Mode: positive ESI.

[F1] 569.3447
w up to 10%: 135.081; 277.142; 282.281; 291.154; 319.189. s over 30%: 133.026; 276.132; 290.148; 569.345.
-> Likely formula C32H50O7 ([M+Na]+, ion C32H50NaO7+). This scan alone may not settle the call. Elutes at 313 s.
Fragment ions: 133.026 C6H6NaO2+ | 276.132 C14H21NaO4+• | 290.148 C15H23NaO4+• | 569.345 C32H50NaO7+ (precursor)

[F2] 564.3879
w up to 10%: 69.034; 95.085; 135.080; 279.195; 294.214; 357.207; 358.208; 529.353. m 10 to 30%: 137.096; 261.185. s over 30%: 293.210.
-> Likely formula C32H50O7 ([M+NH4]+, ion C32H54NO7+). This scan alone may not settle the call. Elutes at 314 s.
Fragment ions: 137.096 C9H13O+ | 261.185 C17H25O2+ | 279.195 C17H27O3+ | 293.210 C18H29O3+

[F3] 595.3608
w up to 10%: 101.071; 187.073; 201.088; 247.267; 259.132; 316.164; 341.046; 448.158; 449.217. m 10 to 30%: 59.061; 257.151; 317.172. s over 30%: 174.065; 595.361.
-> Ion formula probably C34H52NaO7+. This scan alone may not settle the call. Elutes at 316 s.
Fragment ions: 174.065 C9H11NaO2+• | 187.073 C10H12NaO2+ | 201.088 C11H14NaO2+ | 257.151 C15H22NaO2+ | 316.164 C17H25NaO4+• | 317.172 C17H26NaO4+ | 595.361 C34H52NaO7+ (precursor)

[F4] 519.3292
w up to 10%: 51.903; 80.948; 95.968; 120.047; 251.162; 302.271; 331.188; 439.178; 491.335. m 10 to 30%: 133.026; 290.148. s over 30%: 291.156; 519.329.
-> Formula candidates: C28H48NaO7+, score 0.27. Precursor loses CO to 491.335. Elutes at 318 s.

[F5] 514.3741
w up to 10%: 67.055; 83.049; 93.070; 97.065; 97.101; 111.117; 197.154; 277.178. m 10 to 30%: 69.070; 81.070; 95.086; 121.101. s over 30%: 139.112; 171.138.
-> Ion formula probably C28H52NO7+. Elutes at 319 s.
Fragment ions: 67.055 C5H7+ | 69.070 C5H9+ | 81.070 C6H9+ | 83.049 C5H7O+ | 93.070 C7H9+ | 95.086 C7H11+ | 97.065 C6H9O+ | 97.101 C7H13+ | 111.117 C8H15+ | 121.101 C9H13+ | 139.112 C9H15O+ | 171.138 C10H19O2+ | 197.154 C12H21O2+ | 277.178 C17H25O3+

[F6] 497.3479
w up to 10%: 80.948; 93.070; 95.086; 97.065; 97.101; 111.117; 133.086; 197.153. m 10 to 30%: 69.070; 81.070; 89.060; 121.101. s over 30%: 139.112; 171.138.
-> Formula candidates: C28H49O7+, score 0.60. Top candidate: [M+H]+ of C28H48O7. Under C28H49O7+: peaks explained: 197.153 C12H21O2+, 171.138 C10H19O2+, 139.112 C9H15O+, 121.101 C9H13+, 111.117 C8H15+, 97.101 C7H13+, 97.065 C6H9O+, 95.086 C7H11+, 93.070 C7H9+, 81.070 C6H9+, 69.070 C5H9+. Elutes at 320 s.

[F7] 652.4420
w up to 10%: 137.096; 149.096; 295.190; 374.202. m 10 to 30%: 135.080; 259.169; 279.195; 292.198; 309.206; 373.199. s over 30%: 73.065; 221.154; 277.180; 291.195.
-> Ion formula probably C36H62NO9+. Elutes at 320 s.
Fragment ions: 73.065 C4H9O+ | 135.080 C9H11O+ | 137.096 C9H13O+ | 149.096 C10H13O+ | 221.154 C14H21O2+ | 259.169 C17H23O2+ | 277.180 C17H25O3+ | 279.195 C17H27O3+ | 291.195 C18H27O3+ | 295.190 C17H27O4+ | 309.206 C18H29O4+

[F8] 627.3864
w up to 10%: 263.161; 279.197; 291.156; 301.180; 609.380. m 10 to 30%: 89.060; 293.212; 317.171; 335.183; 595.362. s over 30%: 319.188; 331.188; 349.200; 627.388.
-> Likely formula C35H56O8 ([M+Na]+, ion C35H56NaO8+). This scan alone may not settle the call. Elutes at 322 s.
Fragment ions: 263.161 C14H24NaO3+ | 279.197 C17H27O3+ | 291.156 C15H24NaO4+ | 293.212 C18H29O3+ | 301.180 C19H25O3+ | 317.171 C17H26NaO4+ | 319.188 C17H28NaO4+ | 331.188 C18H28NaO4+ | 595.362 C34H52NaO7+ (CH4O lost) | 609.380 C35H54NaO7+ (H2O lost) | 627.388 C35H56NaO8+ (precursor)

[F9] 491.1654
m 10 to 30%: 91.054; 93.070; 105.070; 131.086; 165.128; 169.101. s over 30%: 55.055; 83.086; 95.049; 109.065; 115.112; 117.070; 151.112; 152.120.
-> Formula candidates: C23H27N2O10+, score 0.10. Low-mass fragments fit 169.101 C13H13+, 131.086 C10H11+, 117.070 C9H9+, 105.070 C8H9+, 93.070 C7H9+, 91.054 C7H7+, 83.086 C6H11+, 55.055 C4H7+. Often a marker: 91.054 (benzyl or tropylium); isomers are possible. Elutes at 322 s.

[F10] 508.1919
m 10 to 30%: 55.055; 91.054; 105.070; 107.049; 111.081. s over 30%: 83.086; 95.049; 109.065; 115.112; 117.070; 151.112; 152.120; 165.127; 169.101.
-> Low-mass fragments fit 169.101 C13H13+, 117.070 C9H9+, 105.070 C8H9+, 91.054 C7H7+, 83.086 C6H11+, 55.055 C4H7+. Often a marker: 91.054 (benzyl or tropylium); isomers are possible. Elutes at 322 s.

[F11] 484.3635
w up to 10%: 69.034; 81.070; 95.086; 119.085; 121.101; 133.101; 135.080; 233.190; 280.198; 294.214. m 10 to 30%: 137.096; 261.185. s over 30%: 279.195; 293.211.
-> Ion formula probably C27H50NO6+. Elutes at 326 s.
Fragment ions: 69.034 C4H5O+ | 137.096 C9H13O+ | 261.185 C17H25O2+ | 279.195 C17H27O3+ | 293.211 C18H29O3+ (C9H21NO3 lost)

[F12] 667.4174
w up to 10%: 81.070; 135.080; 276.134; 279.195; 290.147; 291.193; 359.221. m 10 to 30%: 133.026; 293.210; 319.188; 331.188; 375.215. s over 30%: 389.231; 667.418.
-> Formula candidates: C38H60NaO8+, score 0.13. Low-mass fragments fit 81.070 C6H9+. Elutes at 328 s.

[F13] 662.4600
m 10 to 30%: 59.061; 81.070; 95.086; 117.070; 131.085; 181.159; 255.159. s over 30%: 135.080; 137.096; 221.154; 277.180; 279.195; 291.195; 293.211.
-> Formula candidates: C38H64NO8+, score 0.25. Low-mass fragments fit 131.085 C10H11+, 117.070 C9H9+, 95.086 C7H11+, 81.070 C6H9+, 59.061 C2H7N2+. Elutes at 330 s.

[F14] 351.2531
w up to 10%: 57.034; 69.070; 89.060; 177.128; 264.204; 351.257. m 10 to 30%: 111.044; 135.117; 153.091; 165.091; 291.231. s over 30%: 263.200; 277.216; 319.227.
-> Likely formula C21H34O4 ([M+H]+, ion C21H35O4+). Elutes at 330 s.
Fragment ions: 57.034 C3H5O+ | 69.070 C5H9+ | 111.044 C6H7O2+ | 135.117 C10H15+ | 153.091 C9H13O2+ (C12H22O2 lost) | 165.091 C10H13O2+ (C11H22O2 lost) | 177.128 C12H17O+ (C9H18O3 lost) | 263.200 C17H27O2+ (C4H8O2 lost) | 277.216 C18H29O2+ (C3H6O2 lost) | 291.231 C19H31O2+ (C2H4O2 lost) | 319.227 C20H31O3+ (CH4O lost) | 351.257 C21H35O4+ (precursor)

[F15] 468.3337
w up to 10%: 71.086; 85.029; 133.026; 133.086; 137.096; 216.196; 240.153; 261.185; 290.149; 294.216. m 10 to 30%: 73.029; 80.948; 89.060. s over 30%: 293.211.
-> Formula candidates: C26H46NO6+, score 0.20. Low-mass fragments fit 133.086 C6H13O3+, 89.060 C4H9O2+, 85.029 C4H5O2+, 73.029 C3H5O2+. Often a marker: 89.060 (polyethylene glycol unit); isomers are possible. Elutes at 332 s.

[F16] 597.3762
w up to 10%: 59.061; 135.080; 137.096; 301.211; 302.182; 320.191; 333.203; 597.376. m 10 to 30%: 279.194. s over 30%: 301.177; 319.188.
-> Likely formula C34H54O7 ([M+Na]+, ion C34H54NaO7+). This scan alone may not settle the call. Elutes at 333 s.
Ranked candidates for C34H54O7 [M+Na]+: CCC(O)CC(=O)OC1CC2C3(C)CCC4C(C)(CC)CCCC4(C)C3CC(OC(C)=O)C2(C)C(C=O)C1C(C)=O 0.14 | CCOC1CC2C3(C)CCC4C(C)(CC)CCCC4(C)C3CC(OC(=O)CC(O)CC)C2(C)C2=C1C(C)(O)OC2=O 0.05 | other 0.81
Fragment ions: 301.177 C17H26NaO3+ | 319.188 C17H28NaO4+ | 597.376 C34H54NaO7+ (precursor)

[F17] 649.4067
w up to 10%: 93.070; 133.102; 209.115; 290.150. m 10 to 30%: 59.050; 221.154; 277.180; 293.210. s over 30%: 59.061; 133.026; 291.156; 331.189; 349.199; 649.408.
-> Low-mass fragments fit 133.102 C10H13+, 93.070 C7H9+, 59.061 C2H7N2+, 59.050 C3H7O+. Elutes at 335 s.

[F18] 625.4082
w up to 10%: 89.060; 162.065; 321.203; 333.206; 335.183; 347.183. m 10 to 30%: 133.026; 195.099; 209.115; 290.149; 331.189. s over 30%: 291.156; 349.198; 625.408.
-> Low-mass fragments fit 89.060 C4H9O2+. Elutes at 336 s.

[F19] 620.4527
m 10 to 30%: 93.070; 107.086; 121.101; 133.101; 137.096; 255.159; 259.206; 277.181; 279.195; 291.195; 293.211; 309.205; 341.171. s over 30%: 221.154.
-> Formula candidates: C36H62NO7+, score 0.56. Under C36H62NO7+: main product ions: 309.205 C18H29O4+, 293.211 C18H29O3+, 291.195 C18H27O3+, 279.195 C17H27O3+, 277.181 C17H25O3+, 259.206 C18H27O+, 255.159 C14H23O4+, 221.154 C14H21O2+, 137.096 C9H13O+, 133.101 C10H13+, 121.101 C9H13+, 107.086 C8H11+, 93.070 C7H9+. Elutes at 337 s.

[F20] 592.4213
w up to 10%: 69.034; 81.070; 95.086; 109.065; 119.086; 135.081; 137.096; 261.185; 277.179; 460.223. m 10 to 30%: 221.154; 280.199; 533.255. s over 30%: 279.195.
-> Formula candidates: C34H58NO7+, score 0.33. Elutes at 337 s.

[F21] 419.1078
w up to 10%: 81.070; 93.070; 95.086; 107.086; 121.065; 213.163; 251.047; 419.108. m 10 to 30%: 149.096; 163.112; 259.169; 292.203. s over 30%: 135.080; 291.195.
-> Low-mass fragments fit 107.086 C8H11+, 95.086 C7H11+, 93.070 C7H9+, 81.070 C6H9+. Elutes at 339 s.

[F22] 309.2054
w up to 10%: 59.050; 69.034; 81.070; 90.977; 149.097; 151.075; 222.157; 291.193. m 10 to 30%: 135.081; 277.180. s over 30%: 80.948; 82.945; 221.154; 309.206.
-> Ion formula probably C18H29O4+. Elutes at 340 s.
Ranked candidates for C18H28O4 [M+H]+: ethyl 2-[3-(2-ethoxy-2-oxoethyl)-1-adamantyl]acetate, CCOC(=O)CC12CC3CC(C1)CC(CC(=O)OCC)(C3)C2 0.20 | C=CCC1OC2OC3(C)CCC4C(C)CCC(C1C)C24OO3 0.05 | other 0.75
Fragment ions: 59.050 C3H7O+ | 69.034 C4H5O+ | 81.070 C6H9+ | 135.081 C9H11O+ (C9H18O3 lost) | 149.097 C10H13O+ (C8H16O3 lost) | 151.075 C9H11O2+ (C9H18O2 lost) | 221.154 C14H21O2+ (C4H8O2 lost) | 277.180 C17H25O3+ (CH4O lost) | 309.206 C18H29O4+ (precursor)

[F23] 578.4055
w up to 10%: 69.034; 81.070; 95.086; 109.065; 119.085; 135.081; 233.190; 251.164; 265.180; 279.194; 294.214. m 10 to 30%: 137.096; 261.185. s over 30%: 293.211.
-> Formula candidates: C33H56NO7+, score 0.62. Under C33H56NO7+: assigned ions: 293.211 C18H29O3+, 279.194 C17H27O3+, 261.185 C17H25O2+, 251.164 C15H23O3+, 233.190 C16H25O+, 137.096 C9H13O+, 109.065 C7H9O+. Elutes at 342 s.

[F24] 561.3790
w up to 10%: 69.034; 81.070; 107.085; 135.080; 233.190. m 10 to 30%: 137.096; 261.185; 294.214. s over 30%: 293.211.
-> Formula candidates: C33H53O7+, score 0.69. Under C33H53O7+: fragment formulas: 293.211 C18H29O3+, 261.185 C17H25O2+, 233.190 C16H25O+, 137.096 C9H13O+, 69.034 C4H5O+. Elutes at 342 s.

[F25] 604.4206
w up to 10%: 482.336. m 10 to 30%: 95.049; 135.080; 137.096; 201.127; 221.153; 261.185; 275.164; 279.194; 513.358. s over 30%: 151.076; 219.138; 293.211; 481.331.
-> Precursor loses C3H9NO2 to 513.358. Elutes at 344 s.

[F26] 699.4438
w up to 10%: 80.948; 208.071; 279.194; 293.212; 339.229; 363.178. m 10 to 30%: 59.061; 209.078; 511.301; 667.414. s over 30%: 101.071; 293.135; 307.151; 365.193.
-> Ion formula probably C39H64NaO9+. Another ion of the same compound would help confirm this. Elutes at 345 s.
Fragment ions: 209.078 C9H14NaO4+ | 279.194 C15H28NaO3+ | 293.135 C14H22NaO5+ | 293.212 C18H29O3+ | 307.151 C15H24NaO5+ | 339.229 C21H32NaO2+ | 363.178 C18H28NaO6+ | 365.193 C18H30NaO6+ | 511.301 C29H44NaO6+ (C10H20O3 lost) | 667.414 C38H60NaO8+ (CH4O lost)

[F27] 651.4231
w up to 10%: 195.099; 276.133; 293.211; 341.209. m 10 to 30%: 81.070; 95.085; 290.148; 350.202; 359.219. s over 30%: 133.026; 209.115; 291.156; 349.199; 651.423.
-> Formula candidates: C38H60NaO7+, score 0.08. Low-mass fragments fit 95.085 C7H11+, 81.070 C6H9+. Elutes at 346 s.

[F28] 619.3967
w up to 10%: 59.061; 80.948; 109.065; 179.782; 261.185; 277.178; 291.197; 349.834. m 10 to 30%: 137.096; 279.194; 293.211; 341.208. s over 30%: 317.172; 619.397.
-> Formula candidates: C37H56NaO6+, score 0.09. Low-mass fragments fit 59.061 C2H7N2+. Elutes at 347 s.

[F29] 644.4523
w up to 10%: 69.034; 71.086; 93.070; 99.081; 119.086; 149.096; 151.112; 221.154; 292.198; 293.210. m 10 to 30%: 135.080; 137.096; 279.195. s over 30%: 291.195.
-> Formula candidates: C38H62NO7+, score 0.50. Under C38H62NO7+: main product ions: 293.210 C18H29O3+, 291.195 C18H27O3+, 279.195 C17H27O3+, 221.154 C14H21O2+, 151.112 C10H15O+, 149.096 C10H13O+, 137.096 C9H13O+, 135.080 C9H11O+, 119.086 C9H11+, 99.081 C6H11O+, 93.070 C7H9+, 71.086 C5H11+, 69.034 C4H5O+. Elutes at 348 s.

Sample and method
Source given for the study: environmental samples
MS platform: Q Exactive
Study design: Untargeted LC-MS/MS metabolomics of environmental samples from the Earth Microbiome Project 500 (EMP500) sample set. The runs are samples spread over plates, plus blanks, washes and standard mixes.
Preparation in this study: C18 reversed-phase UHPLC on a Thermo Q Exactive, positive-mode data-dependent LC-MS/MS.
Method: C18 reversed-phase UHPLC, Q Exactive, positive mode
Dataset: EMP 500 Metabolomics
